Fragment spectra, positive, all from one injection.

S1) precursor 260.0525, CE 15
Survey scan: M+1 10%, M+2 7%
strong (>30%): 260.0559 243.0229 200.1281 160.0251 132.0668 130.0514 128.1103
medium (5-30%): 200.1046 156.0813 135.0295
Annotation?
Unknown. It comes off at 425 s.

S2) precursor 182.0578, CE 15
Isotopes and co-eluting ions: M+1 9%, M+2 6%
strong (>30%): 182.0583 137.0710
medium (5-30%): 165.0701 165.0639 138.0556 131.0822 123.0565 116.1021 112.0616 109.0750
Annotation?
Best ion formula, uncertain: C7H13KNO2+. This ion alone may not settle the call. Some main peaks are unassigned, so the spectrum may be mixed. It comes off at 427 s.

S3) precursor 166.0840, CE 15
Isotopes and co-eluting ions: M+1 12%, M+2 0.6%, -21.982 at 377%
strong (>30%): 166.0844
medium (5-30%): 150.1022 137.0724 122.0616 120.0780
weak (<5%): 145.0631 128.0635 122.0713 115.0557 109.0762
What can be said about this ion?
Best ion formula, uncertain: C7H13NNaO2+. This ion alone may not settle the call. It comes off at 428 s.

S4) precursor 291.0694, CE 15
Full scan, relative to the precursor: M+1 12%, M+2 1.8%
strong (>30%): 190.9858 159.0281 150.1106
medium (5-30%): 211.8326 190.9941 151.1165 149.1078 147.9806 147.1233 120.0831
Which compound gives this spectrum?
Ion formula C10H12N4NaO5+; adduct and structure open. This scan alone may not settle the call. Some main peaks are unassigned, so the spectrum may be mixed. It comes off at 429 s.

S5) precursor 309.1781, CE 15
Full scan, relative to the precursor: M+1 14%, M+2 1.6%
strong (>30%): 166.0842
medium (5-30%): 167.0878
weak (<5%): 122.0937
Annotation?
Best ion formula, uncertain: C14H26N2NaO4+. This ion alone may not settle the call. It comes off at 430 s.
Assigned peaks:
- 166.0842 = C7H13NNaO2+

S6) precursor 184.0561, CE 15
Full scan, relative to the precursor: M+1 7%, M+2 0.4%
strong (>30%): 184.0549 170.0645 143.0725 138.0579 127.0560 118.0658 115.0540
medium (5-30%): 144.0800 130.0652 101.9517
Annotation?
No confident match or formula. It comes off at 431 s.

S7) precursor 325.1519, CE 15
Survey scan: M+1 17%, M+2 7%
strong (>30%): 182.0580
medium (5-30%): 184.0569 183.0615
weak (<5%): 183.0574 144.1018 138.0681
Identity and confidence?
Best ion formula, uncertain: C14H26KN2O4+. This ion alone may not settle the call. It comes off at 431 s.
Assigned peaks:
- 182.0580 = C7H13KNO2+

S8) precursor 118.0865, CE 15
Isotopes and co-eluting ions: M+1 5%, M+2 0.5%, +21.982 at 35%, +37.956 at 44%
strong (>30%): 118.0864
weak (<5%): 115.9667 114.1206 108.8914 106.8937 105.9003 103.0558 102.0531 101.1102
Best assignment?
Ion formula C5H12NO2+; adduct and structure open. May be an in-source fragment. It comes off at 435 s.

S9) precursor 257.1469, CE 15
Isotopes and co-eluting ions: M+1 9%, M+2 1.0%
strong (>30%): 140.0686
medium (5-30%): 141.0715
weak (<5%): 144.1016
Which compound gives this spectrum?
Best ion formula, uncertain: C10H22N2NaO4+. It comes off at 437 s.
Assigned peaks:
- 140.0686 = C5H11NNaO2+

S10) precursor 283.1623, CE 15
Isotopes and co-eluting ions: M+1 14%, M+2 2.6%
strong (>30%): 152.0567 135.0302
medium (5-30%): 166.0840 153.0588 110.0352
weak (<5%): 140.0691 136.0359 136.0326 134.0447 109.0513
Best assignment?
Candidate ion formulas, none certain: C12H24N2NaO4+, score 0.19. It comes off at 437 s.

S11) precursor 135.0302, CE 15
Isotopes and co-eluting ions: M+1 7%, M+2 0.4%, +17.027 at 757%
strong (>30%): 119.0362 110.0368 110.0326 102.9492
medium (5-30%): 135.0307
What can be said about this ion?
Best ion formula, uncertain: C5H3N4O+. This ion alone may not settle the call. Some main peaks are unassigned, so the spectrum may be mixed. It comes off at 440 s.

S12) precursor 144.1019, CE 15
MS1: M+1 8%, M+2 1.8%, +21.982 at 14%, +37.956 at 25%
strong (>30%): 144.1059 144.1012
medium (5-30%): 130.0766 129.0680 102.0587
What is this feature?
Best ion formula, uncertain: C7H14NO2+. This scan alone may not settle the call. It comes off at 444 s.

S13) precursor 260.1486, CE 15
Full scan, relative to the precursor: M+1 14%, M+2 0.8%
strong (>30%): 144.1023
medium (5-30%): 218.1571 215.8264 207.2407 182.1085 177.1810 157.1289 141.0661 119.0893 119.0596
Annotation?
Best ion formula, uncertain: C12H22NO5+. Some main peaks are unassigned, so the spectrum may be mixed. It comes off at 447 s.

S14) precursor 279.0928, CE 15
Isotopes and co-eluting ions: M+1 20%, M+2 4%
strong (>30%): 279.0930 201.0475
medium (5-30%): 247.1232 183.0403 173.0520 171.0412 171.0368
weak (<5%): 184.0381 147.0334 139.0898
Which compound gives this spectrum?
[M+H]+ of C18H15OP; best candidate, uncertain: Triphenylphosphine oxide, O=P(c1ccccc1)(c1ccccc1)c1ccccc1. This scan alone may not settle the call. It comes off at 456 s.
Assigned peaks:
- 201.0475 = C12H10OP+
- 279.0930 = C18H16OP+ precursor
Chance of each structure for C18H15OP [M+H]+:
- 70% Triphenylphosphine oxide, O=P(c1ccccc1)(c1ccccc1)c1ccccc1
- 30% none of these

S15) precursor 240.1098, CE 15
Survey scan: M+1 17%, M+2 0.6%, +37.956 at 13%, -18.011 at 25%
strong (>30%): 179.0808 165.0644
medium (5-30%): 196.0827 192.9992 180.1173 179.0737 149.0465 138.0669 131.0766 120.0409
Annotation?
[M+H]+ of C9H13N5O3; best candidate, uncertain: Dihydrobiopterin, CC(O)C(O)C1=Nc2c([nH]c(N)nc2=O)NC1. This scan alone may not settle the call. It comes off at 458 s.
Assigned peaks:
- 138.0669 = C6H8N3O+
- 149.0465 = C6H5N4O+
- 165.0644 = C6H7N5O+•
- 196.0827 = C7H10N5O2+
Chance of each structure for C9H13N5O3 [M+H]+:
- 53% Dihydrobiopterin, CC(O)C(O)C1=Nc2c([nH]c(N)nc2=O)NC1
- 7% 6-Lactoyltetrahydropterin, CC(O)C(=O)C1CNc2[nH]c(N)nc(=O)c2N1
- 40% none of these

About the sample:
Instrument: Waters SYNAPT G2-S
